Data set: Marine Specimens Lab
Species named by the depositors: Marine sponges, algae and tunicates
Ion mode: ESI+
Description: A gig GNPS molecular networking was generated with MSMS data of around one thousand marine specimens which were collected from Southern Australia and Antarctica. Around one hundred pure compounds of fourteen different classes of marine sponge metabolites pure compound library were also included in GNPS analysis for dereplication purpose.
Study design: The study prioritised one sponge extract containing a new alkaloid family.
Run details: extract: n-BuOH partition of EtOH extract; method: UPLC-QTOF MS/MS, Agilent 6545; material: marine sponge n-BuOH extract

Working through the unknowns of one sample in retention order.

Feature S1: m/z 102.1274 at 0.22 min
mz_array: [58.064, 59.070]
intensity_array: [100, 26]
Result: C6H16N+; most likely C6H15N as [M+H]+. No structure assigned. A better scan would help confirm this.
Peak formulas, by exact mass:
58.064: C3H8N+
Ranked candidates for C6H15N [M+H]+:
Triethylamine, CCN(CC)CC (0.27)
1,3-Dimethylbutylamine, CC(C)CC(C)N (0.15)
Dipropylamine, CCCNCCC (0.08)
other (0.50)

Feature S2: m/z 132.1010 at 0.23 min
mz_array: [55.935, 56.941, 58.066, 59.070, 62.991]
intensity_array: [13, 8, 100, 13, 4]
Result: C6H14NO2+; most likely C6H13NO2 as [M+H]+. No structure assigned. Likely class: Carboxylic acids and derivatives.
Peak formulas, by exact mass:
58.066: C3H8N+

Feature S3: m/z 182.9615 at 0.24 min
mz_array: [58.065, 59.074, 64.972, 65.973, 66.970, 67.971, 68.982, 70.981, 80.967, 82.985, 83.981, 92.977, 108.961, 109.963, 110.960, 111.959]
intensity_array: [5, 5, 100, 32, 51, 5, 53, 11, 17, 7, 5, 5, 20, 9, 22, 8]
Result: Likely inorganic or metal-containing ion.

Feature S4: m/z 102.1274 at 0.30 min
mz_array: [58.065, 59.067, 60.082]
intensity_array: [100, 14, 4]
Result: C6H16N+; most likely C6H15N as [M+H]+. No structure assigned. Likely class: Organonitrogen compounds.
Peak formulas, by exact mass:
60.082: C3H10N+
58.065: C3H8N+
Ranked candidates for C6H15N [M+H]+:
1,3-Dimethylbutylamine, CC(C)CC(C)N (0.25)
4-methylpentan-1-amine, CC(C)CCCN (0.16)
Dipropylamine, CCCNCCC (0.15)
hexylamine, CCCCCCN (0.10)
N,N-dimethylbutylamine, CCCCN(C)C (0.10)
other (0.24)

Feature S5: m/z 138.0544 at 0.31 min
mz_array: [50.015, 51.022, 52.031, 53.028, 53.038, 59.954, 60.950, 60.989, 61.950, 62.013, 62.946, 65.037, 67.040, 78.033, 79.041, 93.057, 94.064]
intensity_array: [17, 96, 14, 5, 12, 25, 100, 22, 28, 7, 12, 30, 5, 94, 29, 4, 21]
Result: The ion is C7H8NO2+. Likely class: Pyridines and derivatives.
Peak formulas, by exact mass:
94.064: C6H8N+
78.033: C5H4N+
53.038: C4H5+
51.022: C4H3+

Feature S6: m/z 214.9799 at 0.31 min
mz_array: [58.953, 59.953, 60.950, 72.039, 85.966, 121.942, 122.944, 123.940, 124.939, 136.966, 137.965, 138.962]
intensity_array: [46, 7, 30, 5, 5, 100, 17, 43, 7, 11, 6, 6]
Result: Likely inorganic or metal-containing ion.

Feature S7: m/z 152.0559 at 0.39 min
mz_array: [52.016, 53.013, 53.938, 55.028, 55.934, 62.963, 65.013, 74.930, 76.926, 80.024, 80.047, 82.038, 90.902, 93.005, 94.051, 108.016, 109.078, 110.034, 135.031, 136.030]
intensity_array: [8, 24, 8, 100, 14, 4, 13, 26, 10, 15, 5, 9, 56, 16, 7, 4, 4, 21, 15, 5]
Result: The ion is C5H6N5O+. A better scan would help confirm this.
Peak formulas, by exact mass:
135.031: C5H3N4O+
110.034: C4H4N3O+
80.024: C3H2N3+
65.013: C3HN2+
55.028: C2H3N2+
53.013: C2HN2+

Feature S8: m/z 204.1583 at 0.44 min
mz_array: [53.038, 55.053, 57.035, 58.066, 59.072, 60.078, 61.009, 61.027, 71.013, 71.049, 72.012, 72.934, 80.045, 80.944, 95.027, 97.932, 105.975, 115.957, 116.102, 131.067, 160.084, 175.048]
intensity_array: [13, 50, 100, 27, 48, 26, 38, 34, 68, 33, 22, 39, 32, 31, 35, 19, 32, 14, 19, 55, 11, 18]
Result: Best ion formula, uncertain: C10H22NO3+. Some main peaks are unassigned, so the spectrum may be mixed.
